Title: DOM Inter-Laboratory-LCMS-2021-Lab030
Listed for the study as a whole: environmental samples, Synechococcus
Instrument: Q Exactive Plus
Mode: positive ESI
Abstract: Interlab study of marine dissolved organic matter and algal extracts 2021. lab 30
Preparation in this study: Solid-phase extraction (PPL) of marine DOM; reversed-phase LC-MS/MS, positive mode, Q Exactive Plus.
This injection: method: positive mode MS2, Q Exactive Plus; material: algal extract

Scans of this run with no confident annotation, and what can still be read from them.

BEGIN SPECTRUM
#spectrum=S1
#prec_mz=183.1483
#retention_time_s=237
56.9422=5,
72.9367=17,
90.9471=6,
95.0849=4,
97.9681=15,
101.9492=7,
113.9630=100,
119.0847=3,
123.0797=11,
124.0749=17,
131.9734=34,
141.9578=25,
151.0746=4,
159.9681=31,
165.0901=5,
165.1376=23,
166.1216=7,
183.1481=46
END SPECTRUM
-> Reads as inorganic or metal-containing ion.

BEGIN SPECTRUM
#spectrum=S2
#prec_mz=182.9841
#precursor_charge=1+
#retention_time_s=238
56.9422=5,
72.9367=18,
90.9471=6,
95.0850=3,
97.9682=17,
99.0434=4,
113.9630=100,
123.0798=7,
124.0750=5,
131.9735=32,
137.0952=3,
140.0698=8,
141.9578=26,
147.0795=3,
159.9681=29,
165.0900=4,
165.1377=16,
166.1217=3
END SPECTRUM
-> Reads as inorganic or metal-containing ion.

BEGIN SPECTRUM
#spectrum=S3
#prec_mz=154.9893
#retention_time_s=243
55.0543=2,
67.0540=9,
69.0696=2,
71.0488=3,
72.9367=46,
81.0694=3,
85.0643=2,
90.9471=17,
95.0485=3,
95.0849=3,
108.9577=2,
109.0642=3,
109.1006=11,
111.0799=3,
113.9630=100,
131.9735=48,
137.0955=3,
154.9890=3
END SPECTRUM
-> Reads as inorganic or metal-containing ion.

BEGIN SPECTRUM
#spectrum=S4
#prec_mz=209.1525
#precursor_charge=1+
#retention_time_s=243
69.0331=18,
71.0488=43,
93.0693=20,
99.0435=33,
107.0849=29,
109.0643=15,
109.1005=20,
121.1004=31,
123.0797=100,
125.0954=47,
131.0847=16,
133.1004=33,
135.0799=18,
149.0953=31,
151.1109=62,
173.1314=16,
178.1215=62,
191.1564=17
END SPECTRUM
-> Ion C13H21O2+, likely [M+H]+ of C13H20O2; structure open.
Ranked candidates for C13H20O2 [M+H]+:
  CC(=O)C=CC12OC1(C)CCCC2(C)C, p=0.22
  3,5,5-trimethyl-4-(3-oxobutyl)cyclohex-2-en-1-one, CC(=O)CCC1C(C)=CC(=O)CC1(C)C, p=0.09
  something else, p=0.69
Peak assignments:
  173.1314 C13H17+ loss of 2 H2O
  151.1109 C10H15O+ loss of C3H6O
  149.0953 C10H13O+ loss of C3H8O
  135.0799 C9H11O+ loss of C4H10O
  133.1004 C10H13+ loss of C3H8O2
  131.0847 C10H11+ loss of C3H10O2
  125.0954 C8H13O+ loss of C5H8O
  123.0797 C8H11O+ loss of C5H10O
  121.1004 C9H13+ loss of C4H8O2
  109.1005 C8H13+
  109.0643 C7H9O+
  107.0849 C8H11+
  99.0435 C5H7O2+
  93.0693 C7H9+
  71.0488 C4H7O+
  69.0331 C4H5O+

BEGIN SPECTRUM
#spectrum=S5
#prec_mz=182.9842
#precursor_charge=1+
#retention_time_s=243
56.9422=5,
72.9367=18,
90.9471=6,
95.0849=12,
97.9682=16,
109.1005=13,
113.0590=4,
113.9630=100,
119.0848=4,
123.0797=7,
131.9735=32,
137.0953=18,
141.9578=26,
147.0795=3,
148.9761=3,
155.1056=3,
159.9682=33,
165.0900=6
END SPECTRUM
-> Reads as inorganic or metal-containing ion.

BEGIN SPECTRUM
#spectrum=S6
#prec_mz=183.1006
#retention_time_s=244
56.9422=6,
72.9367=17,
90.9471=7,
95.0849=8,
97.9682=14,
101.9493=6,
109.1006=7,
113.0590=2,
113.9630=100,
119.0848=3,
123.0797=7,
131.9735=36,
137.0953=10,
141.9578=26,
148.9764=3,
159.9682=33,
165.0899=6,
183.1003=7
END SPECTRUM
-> Reads as inorganic or metal-containing ion.

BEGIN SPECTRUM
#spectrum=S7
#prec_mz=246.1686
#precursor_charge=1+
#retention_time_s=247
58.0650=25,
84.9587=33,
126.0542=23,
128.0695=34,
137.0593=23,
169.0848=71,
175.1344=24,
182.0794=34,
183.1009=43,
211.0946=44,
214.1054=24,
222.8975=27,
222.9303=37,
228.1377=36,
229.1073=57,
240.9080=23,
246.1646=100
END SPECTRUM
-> Tentative composition C12H24NO4+.

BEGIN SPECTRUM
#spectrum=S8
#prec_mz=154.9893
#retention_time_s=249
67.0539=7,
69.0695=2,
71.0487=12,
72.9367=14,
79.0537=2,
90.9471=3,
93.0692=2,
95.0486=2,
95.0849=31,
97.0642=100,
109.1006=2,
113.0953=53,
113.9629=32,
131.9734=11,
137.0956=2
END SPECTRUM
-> Likely iron adduct ion: FeC4H7N2O+. This scan alone may not settle the call.

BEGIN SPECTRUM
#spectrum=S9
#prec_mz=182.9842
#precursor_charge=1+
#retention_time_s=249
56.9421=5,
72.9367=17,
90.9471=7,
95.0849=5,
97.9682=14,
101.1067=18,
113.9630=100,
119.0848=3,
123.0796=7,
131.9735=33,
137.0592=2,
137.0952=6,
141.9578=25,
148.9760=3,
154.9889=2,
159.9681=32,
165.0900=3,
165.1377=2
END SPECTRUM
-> Reads as inorganic or metal-containing ion.

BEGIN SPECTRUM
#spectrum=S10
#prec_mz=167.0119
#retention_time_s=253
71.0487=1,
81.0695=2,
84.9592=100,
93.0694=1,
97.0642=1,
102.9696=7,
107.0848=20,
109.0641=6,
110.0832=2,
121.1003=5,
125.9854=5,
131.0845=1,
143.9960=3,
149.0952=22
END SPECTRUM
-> Likely calcium adduct ion: CaC5H7N2O2+.

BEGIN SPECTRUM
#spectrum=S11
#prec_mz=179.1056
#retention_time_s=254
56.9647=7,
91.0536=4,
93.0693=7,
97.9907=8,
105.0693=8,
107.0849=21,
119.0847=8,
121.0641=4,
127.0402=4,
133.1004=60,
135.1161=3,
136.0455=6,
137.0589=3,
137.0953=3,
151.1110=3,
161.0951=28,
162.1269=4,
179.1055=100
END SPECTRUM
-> Ion C11H15O2+, likely [M+H]+ of C11H14O2; structure open.
Ranked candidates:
  Loliolide, CC1(C)CC(O)CC2(C)OC(=O)C=C12 as [M+H-H2O]+, p=0.19
  4a,7-dimethyl-6,8a-dihydro-5H-chromen-2-one, CC1=CC2OC(=O)C=CC2(C)CC1 as [M+H]+, p=0.04
  something else, p=0.77
Peak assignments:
  179.1055 C11H15O2+ (precursor)
  161.0951 C11H13O+ loss of H2O
  151.1110 C10H15O+ loss of CO
  137.0953 C9H13O+ loss of C2H2O
  137.0589 C8H9O2+ loss of C3H6
  135.1161 C10H15+ loss of CO2
  133.1004 C10H13+ loss of CH2O2
  121.0641 C8H9O+ loss of C3H6O
  119.0847 C9H11+ loss of C2H4O2
  107.0849 C8H11+ loss of C3H4O2
  105.0693 C8H9+ loss of C3H6O2
  93.0693 C7H9+ loss of C4H6O2
  91.0536 C7H7+ loss of C4H8O2

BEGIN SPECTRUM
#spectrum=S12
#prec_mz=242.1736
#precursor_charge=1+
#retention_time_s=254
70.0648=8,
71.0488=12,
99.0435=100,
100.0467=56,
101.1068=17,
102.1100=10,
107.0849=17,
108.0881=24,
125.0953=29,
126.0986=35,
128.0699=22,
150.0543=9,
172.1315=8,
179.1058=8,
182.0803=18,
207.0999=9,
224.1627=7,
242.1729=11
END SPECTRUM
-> Tentative composition C13H24NO3+.
Peak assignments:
  242.1729 C13H24NO3+ (precursor)
  224.1627 C13H22NO2+ loss of H2O
  179.1058 C11H15O2+ loss of C2H9NO
  172.1315 C9H18NO2+ loss of C4H6O
  128.0699 C6H10NO2+
  125.0953 C8H13O+
  107.0849 C8H11+
  99.0435 C5H7O2+
  71.0488 C4H7O+
  70.0648 C4H8N+

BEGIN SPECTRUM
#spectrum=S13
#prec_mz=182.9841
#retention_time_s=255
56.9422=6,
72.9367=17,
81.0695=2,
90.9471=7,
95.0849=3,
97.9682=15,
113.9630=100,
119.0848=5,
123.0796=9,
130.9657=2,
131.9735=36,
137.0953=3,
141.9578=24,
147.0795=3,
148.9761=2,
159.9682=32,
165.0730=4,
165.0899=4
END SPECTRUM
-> Reads as inorganic or metal-containing ion.

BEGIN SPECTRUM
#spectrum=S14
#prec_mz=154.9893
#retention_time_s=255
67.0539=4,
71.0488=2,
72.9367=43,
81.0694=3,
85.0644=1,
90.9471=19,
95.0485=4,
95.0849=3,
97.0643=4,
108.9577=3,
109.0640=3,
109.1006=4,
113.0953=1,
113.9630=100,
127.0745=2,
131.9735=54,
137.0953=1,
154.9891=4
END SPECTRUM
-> Reads as inorganic or metal-containing ion.

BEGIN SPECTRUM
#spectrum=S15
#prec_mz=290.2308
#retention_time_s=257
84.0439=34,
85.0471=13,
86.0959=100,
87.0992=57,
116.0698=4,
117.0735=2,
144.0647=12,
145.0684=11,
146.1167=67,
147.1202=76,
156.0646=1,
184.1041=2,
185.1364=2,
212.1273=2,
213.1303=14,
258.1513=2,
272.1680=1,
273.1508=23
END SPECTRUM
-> Tentative composition C15H32NO4+.
Peak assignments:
  146.1167 C7H16NO2+
  144.0647 C6H10NO3+
  116.0698 C5H10NO2+
  86.0959 C5H12N+
  84.0439 C4H6NO+

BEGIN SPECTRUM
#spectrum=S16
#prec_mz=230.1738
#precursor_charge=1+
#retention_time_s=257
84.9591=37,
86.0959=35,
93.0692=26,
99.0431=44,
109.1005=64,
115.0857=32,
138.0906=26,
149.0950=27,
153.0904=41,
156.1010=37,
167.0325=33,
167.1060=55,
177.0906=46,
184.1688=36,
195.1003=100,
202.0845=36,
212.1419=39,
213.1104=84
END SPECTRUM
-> Tentative composition C12H24NO3+.

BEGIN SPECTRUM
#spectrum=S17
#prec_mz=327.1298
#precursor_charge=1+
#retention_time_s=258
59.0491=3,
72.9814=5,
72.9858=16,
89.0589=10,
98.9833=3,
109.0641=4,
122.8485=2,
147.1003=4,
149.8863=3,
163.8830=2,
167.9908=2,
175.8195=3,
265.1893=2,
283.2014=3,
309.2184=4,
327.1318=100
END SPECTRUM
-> Low-mass fragments fit 147.1003 C7H15O3+, 109.0641 C7H9O+, 89.0589 C4H9O2+, 59.0491 C3H7O+. Often a marker: 89.0589 (polyethylene glycol unit); isomers are possible.

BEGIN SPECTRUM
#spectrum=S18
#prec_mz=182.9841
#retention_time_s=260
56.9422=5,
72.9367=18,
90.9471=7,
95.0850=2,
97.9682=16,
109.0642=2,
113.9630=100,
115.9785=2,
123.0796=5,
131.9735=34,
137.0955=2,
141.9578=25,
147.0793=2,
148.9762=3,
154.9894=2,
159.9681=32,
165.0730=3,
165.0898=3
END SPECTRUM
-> Reads as inorganic or metal-containing ion.

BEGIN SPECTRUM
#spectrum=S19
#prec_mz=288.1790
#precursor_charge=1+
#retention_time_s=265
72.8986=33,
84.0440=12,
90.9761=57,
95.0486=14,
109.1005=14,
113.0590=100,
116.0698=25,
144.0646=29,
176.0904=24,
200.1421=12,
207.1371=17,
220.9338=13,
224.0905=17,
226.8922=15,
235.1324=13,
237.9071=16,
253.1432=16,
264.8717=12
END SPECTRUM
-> Tentative composition C14H26NO5+.
Peak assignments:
  235.1324 C14H19O3+ loss of 2 H2O + NH3
  207.1371 C13H19O2+ loss of CH7NO3
  176.0904 C7H14NO4+
  144.0646 C6H10NO3+
  116.0698 C5H10NO2+
  113.0590 C6H9O2+
  109.1005 C8H13+
  95.0486 C6H7O+
  84.0440 C4H6NO+

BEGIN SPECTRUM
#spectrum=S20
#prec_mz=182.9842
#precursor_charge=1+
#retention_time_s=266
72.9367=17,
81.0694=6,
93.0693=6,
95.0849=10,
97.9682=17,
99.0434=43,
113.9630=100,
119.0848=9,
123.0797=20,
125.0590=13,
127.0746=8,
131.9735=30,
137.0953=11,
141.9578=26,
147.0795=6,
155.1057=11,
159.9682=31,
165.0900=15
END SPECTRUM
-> Likely iron adduct ion: FeC5H7N2O2+. This scan alone may not settle the call.

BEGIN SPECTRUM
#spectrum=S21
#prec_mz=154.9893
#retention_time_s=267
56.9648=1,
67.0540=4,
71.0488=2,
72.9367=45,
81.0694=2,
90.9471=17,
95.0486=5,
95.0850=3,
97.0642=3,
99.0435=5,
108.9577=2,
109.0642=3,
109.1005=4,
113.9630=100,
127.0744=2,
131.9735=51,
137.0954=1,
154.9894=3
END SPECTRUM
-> Reads as inorganic or metal-containing ion.

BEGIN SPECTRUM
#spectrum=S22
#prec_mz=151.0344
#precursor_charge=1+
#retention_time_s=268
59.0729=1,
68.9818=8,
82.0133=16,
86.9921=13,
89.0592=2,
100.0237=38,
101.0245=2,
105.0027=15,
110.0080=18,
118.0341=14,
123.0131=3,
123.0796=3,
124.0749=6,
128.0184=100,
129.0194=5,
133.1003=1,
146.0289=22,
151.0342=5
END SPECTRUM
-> Likely magnesium adduct ion: MgC5H7N2O2+.

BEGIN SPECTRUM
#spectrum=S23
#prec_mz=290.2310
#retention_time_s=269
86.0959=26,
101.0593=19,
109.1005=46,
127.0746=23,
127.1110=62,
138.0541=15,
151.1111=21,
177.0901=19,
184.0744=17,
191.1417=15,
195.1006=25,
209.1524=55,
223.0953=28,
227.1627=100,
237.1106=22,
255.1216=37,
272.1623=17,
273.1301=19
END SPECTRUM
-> Tentative composition C15H32NO4+.
Peak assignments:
  227.1627 C13H23O3+ loss of C2H9NO
  209.1524 C13H21O2+ loss of C2H11NO2
  191.1417 C13H19O+ loss of C2H13NO3
  151.1111 C10H15O+
  127.1110 C8H15O+
  127.0746 C7H11O2+
  109.1005 C8H13+
  101.0593 C5H9O2+
  86.0959 C5H12N+

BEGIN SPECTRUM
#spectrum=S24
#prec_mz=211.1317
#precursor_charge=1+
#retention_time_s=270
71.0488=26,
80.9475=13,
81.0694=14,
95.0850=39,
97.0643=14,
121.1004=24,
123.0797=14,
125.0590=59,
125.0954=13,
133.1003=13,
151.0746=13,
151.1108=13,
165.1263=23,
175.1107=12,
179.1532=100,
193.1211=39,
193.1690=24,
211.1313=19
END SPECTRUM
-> The ion is C12H19O3+.
Ranked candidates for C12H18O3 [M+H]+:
  Pestatheranone A, CCCC(=O)CCCC1=C(C)C(=O)OC1, p=0.15
  something else, p=0.85
Peak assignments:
  211.1313 C12H19O3+ (precursor)
  193.1211 C12H17O2+ loss of H2O
  175.1107 C12H15O+ loss of 2 H2O
  165.1263 C11H17O+ loss of CH2O2
  151.1108 C10H15O+ loss of C2H4O2
  151.0746 C9H11O2+ loss of C3H8O
  133.1003 C10H13+ loss of C2H6O3
  125.0954 C8H13O+ loss of C4H6O2
  125.0590 C7H9O2+ loss of C5H10O
  123.0797 C8H11O+ loss of C4H8O2
  121.1004 C9H13+ loss of C3H6O3
  97.0643 C6H9O+
  95.0850 C7H11+
  81.0694 C6H9+
  71.0488 C4H7O+

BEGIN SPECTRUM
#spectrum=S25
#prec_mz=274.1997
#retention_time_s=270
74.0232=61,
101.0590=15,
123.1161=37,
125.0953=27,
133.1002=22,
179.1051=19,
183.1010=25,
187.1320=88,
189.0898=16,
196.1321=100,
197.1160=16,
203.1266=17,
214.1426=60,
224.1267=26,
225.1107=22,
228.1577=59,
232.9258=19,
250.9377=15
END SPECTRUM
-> Tentative composition C14H28NO4+.
Peak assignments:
  228.1577 C12H22NO3+ loss of C2H6O
  214.1426 C11H20NO3+ loss of C3H8O
  203.1266 C10H19O4+ loss of C4H9N
  197.1160 C11H17O3+ loss of C3H11NO
  196.1321 C11H18NO2+ loss of C3H10O2
  187.1320 C10H19O3+ loss of C4H9NO
  179.1051 C11H15O2+ loss of C3H13NO2
  133.1002 C10H13+
  125.0953 C8H13O+
  123.1161 C9H15+
  101.0590 C5H9O2+
  74.0232 C2H4NO2+
